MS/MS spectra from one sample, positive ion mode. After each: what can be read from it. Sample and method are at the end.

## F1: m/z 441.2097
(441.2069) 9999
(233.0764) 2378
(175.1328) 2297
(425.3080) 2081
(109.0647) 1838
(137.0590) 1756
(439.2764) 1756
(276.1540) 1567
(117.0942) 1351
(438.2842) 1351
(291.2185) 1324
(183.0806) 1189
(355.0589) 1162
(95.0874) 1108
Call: Ion formula probably C20H34NaO9+. This ion alone may not settle the call. RT 236 s.

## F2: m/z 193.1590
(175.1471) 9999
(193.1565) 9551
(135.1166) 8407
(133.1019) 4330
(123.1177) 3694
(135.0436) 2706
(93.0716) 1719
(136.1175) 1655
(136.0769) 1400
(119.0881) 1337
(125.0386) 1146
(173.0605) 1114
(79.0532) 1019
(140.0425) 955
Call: Neutral losses: H2O to 175.1471. Fragments with one fitting formula: 135.1166 C10H15+. RT 226 s.

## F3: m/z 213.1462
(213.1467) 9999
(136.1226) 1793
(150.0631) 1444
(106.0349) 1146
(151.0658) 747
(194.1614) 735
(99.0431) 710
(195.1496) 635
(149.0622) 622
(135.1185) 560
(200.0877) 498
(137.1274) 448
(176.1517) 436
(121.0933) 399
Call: Unknown. RT 224 s.

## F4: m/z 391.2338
(373.2231) 9999 "C20H29N4O3+ loss of H2O"
(389.1953) 3562
(231.1225) 3340
(355.2144) 3137
(245.1384) 3008
(83.0850) 1974 "C6H11+"
(227.1260) 1919 "C10H17N3O3+•"
(217.1455) 1882
(125.0944) 1789
(389.2521) 1439
(189.1137) 1384 "C10H13N4+"
(111.0804) 1162 "C7H11O+"
(262.1296) 1015
(183.1469) 941
Call: C20H31N4O4+; most likely C20H30N4O4 as [M+H]+. No structure assigned. A better scan would help confirm this. RT 227 s.

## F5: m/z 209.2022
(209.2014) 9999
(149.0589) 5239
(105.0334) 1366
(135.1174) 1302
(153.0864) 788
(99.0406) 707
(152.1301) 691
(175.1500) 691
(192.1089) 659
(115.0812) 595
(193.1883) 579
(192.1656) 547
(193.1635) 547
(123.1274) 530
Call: Ion formula probably C13H25N2+. A better scan would help confirm this. RT 223 s.

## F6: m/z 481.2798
(481.2795) 9999 "C26H41O8+ (precursor)"
(463.2696) 6122 "C26H39O7+ loss of H2O"
(99.0437) 1742 "C5H7O2+"
(427.2528) 1404
(464.2758) 1229
(421.2624) 1059
(171.1171) 879 "C13H15+"
(209.1318) 789 "C16H17+"
(367.1902) 789 "C23H27O4+ loss of C3H14O4"
(445.2625) 784
(435.2749) 744 "C25H39O6+ loss of CH2O2"
(197.1297) 597
(323.2000) 569
(399.2545) 552
Call: C26H41O8+; most likely C26H40O8 as [M+H]+. No structure assigned. RT 222 s.

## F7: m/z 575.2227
(337.1047) 9999 "C18H18NaO5+"
(261.1095) 3901 "C13H18NaO4+"
(338.1085) 1987
(262.1132) 471
(339.1123) 241
(263.1107) 230
Call: Ion formula probably C31H36NaO9+. RT 237 s.

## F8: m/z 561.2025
(341.0912) 9999 "C16H13F4N2O2+"
(323.0809) 9877 "C16H11F4N2O+"
(197.0126) 3818
(295.0845) 3361
(515.1956) 3025 "C28H27F4N2O3+ loss of CH2O2"
(313.0949) 2644
(215.0238) 2549
(179.0022) 2355 "C5H3F2NO4+•"
(160.9903) 1510
(324.0815) 1503
(342.0942) 1496
(261.1103) 1026 "C13H16F3O2+"
(325.0844) 748
(516.1974) 748
Call: Ion formula probably C29H29F4N2O5+. A better scan would help confirm this. RT 238 s.

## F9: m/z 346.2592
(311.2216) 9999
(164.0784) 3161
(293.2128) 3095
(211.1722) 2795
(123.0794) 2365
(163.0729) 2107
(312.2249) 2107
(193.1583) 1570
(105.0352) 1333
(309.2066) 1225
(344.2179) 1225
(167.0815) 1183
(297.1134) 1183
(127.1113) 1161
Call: Ion formula probably C18H36NO5+. RT 221 s.

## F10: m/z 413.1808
(149.0604) 9999 "C9H9O2+"
(89.0606) 5751
(203.0941) 3357 "C12H13NO2+•"
(183.1391) 2636
(193.0948) 2157
(157.1032) 1849
(179.0669) 1712 "C5H11N2O5+"
(204.0937) 1712 "C16H12+•"
(178.9989) 1644
(247.1210) 1644 "C14H17NO3+•"
(155.1087) 1576
(353.1019) 1540
(105.0689) 1506 "C8H9+"
(183.1029) 1404
Call: Ion formula probably C21H25N4O5+. A better scan would help confirm this. RT 246 s.

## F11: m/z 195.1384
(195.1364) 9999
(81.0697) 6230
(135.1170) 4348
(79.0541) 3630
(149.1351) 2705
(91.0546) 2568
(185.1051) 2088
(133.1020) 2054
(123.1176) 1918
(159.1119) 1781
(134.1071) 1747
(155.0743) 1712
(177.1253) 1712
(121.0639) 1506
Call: Composition C12H19O2+; not identified further. RT 241 s.

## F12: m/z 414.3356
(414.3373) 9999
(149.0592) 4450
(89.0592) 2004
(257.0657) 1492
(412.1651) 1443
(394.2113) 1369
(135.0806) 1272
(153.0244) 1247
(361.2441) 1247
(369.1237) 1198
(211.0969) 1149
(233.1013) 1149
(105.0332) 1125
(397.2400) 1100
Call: Ion formula probably C27H44NO2+. A better scan would help confirm this. RT 230 s.

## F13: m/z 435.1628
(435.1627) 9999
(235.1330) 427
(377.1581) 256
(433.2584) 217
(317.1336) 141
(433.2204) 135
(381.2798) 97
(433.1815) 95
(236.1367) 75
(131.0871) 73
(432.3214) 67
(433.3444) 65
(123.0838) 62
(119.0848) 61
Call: Ion formula probably C20H28NaO9+. RT 246 s.

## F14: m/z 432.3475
(414.3369) 9999 "C27H44NO2+ loss of H2O"
(415.3382) 2956
(432.3454) 1416 "C27H46NO3+ (precursor)"
(273.2242) 581
(112.0745) 349
(187.0958) 274
(162.1384) 227
(412.3148) 217
(430.2164) 217
(430.3470) 217
(122.0592) 208
(305.1011) 208
(333.1677) 208
(416.3369) 208
Call: Composition C27H46NO3+; not identified further. A better scan would help confirm this. RT 231 s.

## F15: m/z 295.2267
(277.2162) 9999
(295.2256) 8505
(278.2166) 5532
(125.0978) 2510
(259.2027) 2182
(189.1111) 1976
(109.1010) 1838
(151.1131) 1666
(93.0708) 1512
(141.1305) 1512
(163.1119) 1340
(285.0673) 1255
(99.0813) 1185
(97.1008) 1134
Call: Composition C18H31O3+; not identified further. RT 241 s.

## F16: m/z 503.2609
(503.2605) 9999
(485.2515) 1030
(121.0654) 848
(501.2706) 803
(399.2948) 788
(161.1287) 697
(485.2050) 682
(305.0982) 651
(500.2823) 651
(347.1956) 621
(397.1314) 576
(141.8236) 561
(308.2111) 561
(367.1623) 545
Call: Ion formula probably C26H40NaO8+. This ion alone may not settle the call. RT 222 s.

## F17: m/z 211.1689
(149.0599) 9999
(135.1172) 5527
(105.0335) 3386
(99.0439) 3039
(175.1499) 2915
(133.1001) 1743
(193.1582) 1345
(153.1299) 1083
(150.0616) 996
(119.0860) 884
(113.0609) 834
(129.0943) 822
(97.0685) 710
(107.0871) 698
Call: Composition C13H23O2+; not identified further. A better scan would help confirm this. RT 226 s.

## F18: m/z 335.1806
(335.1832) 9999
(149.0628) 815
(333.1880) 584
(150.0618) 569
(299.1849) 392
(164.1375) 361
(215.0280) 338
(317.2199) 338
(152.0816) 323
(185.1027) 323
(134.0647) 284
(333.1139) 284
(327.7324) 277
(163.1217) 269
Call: Fragments with one fitting formula: 152.0816 C7H10N3O+. RT 223 s.

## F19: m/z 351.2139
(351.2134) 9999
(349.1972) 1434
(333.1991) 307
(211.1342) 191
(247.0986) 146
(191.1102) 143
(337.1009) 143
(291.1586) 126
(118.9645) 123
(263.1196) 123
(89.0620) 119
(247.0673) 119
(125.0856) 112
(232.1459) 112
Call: Ion formula probably C18H32NaO5+. A better scan would help confirm this. RT 218 s.

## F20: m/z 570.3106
(490.3536) 9999 "C29H48NO5+ loss of SO3"
(570.3080) 7040 "C29H48NO8S+ (precursor)"
(337.1065) 5537
(239.1266) 4707 "C13H19O4+"
(163.0746) 4465 "C10H11O2+"
(430.3301) 4384 "C27H44NO3+ loss of C2H4O5S"
(491.3544) 3564
(412.3194) 2759 "C27H42NO2+ loss of C2H6O6S"
(261.1087) 2566
(431.3368) 2121
(255.2132) 1859 "C16H31S+"
(273.2198) 1706
(510.2829) 1474
(472.3463) 1262
Call: C29H48NO8S+; most likely C29H47NO8S as [M+H]+. No structure assigned. A better scan would help confirm this. RT 241 s.

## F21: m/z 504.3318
(504.3337) 9999 "C29H46NO6+ (precursor)"
(444.3105) 5634 "C27H42NO4+ loss of C2H4O2"
(273.2204) 3762 "C19H29O+"
(255.2104) 1346 "C19H27+"
(161.1328) 1182 "C12H17+"
(267.1577) 1069
(261.1104) 977
(192.0998) 805
(486.3186) 779
(274.2292) 765 "C19H30O+•"
(445.3076) 680
(159.1206) 482
(268.1586) 442
(179.0731) 409
Call: C29H46NO6+; most likely C29H45NO6 as [M+H]+. No structure assigned. RT 246 s.
Structure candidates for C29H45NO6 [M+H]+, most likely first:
- CC(=O)OC1CC(C(=O)O)CNC12OC1CC3C4CCC5CC(O)CCC5(C)C4CCC3(C)C1C2C (in silico): 11%
- none of these: 89%

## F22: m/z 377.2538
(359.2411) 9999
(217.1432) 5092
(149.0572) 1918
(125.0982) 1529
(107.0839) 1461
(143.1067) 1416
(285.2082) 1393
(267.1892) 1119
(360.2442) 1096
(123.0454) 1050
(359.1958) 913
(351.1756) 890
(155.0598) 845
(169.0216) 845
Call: Ion formula probably C19H37O7+. A better scan would help confirm this. RT 231 s.

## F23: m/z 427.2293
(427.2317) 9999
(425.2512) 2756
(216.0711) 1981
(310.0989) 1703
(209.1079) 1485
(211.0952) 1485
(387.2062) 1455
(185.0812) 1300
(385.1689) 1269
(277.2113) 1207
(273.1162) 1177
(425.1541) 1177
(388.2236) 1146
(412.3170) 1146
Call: Composition C20H36NaO8+; not identified further. This ion alone may not settle the call. RT 240 s.

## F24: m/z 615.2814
(139.0752) 9999 "C8H11O2+"
(301.1268) 5746
(337.1020) 2556
(157.0849) 1916 "C8H13O3+"
(612.3470) 1717
(613.3412) 1717
(121.0612) 1432 "C3H9N2O3+"
(613.4254) 1167
(303.1650) 1079 "C12H23N4O5+"
(233.0790) 1035 "C11H11N3O3+•"
(315.1582) 1035 "C19H23O4+"
(455.2142) 1035
(350.1804) 969
(259.0191) 925
Call: Ion formula probably C34H39N4O7+. RT 219 s.

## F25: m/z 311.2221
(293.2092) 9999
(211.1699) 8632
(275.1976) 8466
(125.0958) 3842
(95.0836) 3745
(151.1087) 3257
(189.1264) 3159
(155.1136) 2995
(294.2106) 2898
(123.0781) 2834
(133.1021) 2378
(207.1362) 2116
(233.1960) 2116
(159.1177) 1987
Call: Ion formula probably C18H31O4+. RT 220 s.

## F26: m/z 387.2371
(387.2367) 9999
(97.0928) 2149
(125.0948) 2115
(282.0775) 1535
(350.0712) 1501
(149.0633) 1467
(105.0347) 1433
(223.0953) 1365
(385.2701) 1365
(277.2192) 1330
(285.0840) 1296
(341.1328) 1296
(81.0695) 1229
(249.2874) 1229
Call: Ion formula probably C20H35O7+. A better scan would help confirm this. Some main peaks are unassigned, so the spectrum may be mixed. RT 243 s.

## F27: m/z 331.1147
(149.0600) 9999 "C9H9O2+ loss of C7H11NaO4"
(331.1146) 9599 "C16H20NaO6+ (precursor)"
(105.0334) 903 "C7H5O+"
(253.0185) 657
(297.2409) 451
(254.1352) 373
(279.2267) 363
(248.1658) 353
(158.0717) 343
(178.0487) 343
(250.0756) 343
(215.0266) 334
(185.0643) 324
(280.1637) 324
Call: Ion formula probably C16H20NaO6+. RT 247 s.

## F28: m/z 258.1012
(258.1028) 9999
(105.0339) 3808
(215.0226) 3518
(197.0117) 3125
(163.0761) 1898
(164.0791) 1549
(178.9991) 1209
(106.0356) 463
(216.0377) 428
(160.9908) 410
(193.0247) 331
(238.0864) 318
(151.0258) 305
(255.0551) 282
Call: Likely calcium adduct ion: CaC10H20NO4+. RT 232 s.

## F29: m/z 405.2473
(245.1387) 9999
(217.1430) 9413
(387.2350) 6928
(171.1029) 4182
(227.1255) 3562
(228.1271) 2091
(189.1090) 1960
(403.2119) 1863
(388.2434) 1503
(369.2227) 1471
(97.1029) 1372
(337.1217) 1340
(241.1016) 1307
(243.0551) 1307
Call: Composition C20H37O8+; not identified further. A better scan would help confirm this. RT 240 s.

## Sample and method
Species: Homo sapiens
Instrument: maXis
Material: feces
Data set: Danone fermentation study
Accession: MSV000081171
